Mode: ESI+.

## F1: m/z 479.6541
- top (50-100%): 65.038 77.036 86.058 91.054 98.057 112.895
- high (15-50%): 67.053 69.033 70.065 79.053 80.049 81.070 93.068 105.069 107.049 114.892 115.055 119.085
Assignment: By mass alone: 107.049 C7H7O+, 81.070 C6H9+, 70.065 C4H8N+. Possible markers: 70.065 (proline immonium). Retention time: 3.2 min.

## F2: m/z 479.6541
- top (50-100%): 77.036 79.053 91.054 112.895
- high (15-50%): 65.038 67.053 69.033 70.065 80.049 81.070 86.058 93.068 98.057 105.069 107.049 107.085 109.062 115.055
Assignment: By mass alone: 107.049 C7H7O+, 81.070 C6H9+, 70.065 C4H8N+. Possible markers: 70.065 (proline immonium). Retention time: 3.3 min.

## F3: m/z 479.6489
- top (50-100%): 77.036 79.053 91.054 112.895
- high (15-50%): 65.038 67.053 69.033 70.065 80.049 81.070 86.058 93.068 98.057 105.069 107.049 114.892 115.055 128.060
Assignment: By mass alone: 107.049 C7H7O+, 81.070 C6H9+, 70.065 C4H8N+. Possible markers: 70.065 (proline immonium). Retention time: 3.3 min.

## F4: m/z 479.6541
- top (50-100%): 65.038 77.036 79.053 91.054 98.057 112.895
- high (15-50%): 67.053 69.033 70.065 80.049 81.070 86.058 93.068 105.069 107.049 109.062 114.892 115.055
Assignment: By mass alone: 107.049 C7H7O+, 81.070 C6H9+, 70.065 C4H8N+. Possible markers: 70.065 (proline immonium). Retention time: 3.2 min.

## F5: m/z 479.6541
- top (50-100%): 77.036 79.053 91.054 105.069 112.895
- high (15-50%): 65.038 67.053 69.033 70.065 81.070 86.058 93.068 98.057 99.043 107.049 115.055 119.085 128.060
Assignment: By mass alone: 107.049 C7H7O+, 81.070 C6H9+, 70.065 C4H8N+. Possible markers: 70.065 (proline immonium). Retention time: 3.3 min.

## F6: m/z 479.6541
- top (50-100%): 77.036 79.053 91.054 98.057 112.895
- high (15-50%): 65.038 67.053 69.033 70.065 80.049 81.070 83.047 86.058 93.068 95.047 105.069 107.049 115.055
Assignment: By mass alone: 107.049 C7H7O+, 81.070 C6H9+, 70.065 C4H8N+. Possible markers: 70.065 (proline immonium). Retention time: 3.2 min.

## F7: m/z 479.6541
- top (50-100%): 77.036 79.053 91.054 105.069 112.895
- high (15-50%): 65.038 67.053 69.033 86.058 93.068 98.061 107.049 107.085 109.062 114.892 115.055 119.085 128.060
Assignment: By mass alone: 107.049 C7H7O+. Retention time: 3.3 min.

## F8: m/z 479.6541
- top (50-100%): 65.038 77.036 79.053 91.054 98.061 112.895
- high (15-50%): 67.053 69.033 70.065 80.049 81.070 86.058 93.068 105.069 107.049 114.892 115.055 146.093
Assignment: By mass alone: 107.049 C7H7O+, 81.070 C6H9+, 70.065 C4H8N+. Possible markers: 70.065 (proline immonium). Retention time: 3.2 min.

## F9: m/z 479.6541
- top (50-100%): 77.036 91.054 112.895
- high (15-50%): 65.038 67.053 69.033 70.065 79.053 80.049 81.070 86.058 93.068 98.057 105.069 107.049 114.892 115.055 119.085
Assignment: By mass alone: 107.049 C7H7O+, 81.070 C6H9+, 70.065 C4H8N+. Possible markers: 70.065 (proline immonium). Retention time: 3.2 min.

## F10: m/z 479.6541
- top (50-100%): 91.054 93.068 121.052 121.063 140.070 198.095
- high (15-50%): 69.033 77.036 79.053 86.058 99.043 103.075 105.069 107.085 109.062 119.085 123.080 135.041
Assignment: By mass alone: 140.070 C7H10NO2+, 123.080 C8H11O+, 103.075 C5H11O2+. Retention time: 3.3 min.

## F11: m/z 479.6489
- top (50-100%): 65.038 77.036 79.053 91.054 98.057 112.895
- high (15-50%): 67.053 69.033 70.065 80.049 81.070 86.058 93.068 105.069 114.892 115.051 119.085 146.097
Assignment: By mass alone: 81.070 C6H9+, 70.065 C4H8N+. Possible markers: 70.065 (proline immonium). Retention time: 3.2 min.

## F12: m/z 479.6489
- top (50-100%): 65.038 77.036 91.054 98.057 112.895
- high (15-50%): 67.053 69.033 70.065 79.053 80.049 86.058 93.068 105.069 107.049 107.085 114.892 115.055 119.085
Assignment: By mass alone: 107.049 C7H7O+, 70.065 C4H8N+. Possible markers: 70.065 (proline immonium). Retention time: 3.2 min.

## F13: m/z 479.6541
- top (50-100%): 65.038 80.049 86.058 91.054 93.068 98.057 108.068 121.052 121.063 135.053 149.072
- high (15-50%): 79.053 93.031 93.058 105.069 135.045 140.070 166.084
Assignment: By mass alone: 140.070 C7H10NO2+. Retention time: 3.2 min.

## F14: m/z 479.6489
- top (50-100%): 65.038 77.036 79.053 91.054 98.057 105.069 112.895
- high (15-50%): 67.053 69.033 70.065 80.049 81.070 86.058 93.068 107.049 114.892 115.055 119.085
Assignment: By mass alone: 107.049 C7H7O+, 81.070 C6H9+, 70.065 C4H8N+. Possible markers: 70.065 (proline immonium). Retention time: 3.2 min.

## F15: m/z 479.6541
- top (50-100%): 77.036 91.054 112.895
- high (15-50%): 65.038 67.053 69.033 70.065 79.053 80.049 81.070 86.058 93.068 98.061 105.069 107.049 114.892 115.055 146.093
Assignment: By mass alone: 107.049 C7H7O+, 81.070 C6H9+, 70.065 C4H8N+. Possible markers: 70.065 (proline immonium). Retention time: 3.2 min.

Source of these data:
Source given for the study: Water
Study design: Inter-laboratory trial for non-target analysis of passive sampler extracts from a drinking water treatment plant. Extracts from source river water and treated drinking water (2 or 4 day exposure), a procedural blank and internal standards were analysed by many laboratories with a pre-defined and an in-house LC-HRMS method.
Method: in-house method, reversed-phase LC-HRMS
Material: drinking water passive sampler extract
MassIVE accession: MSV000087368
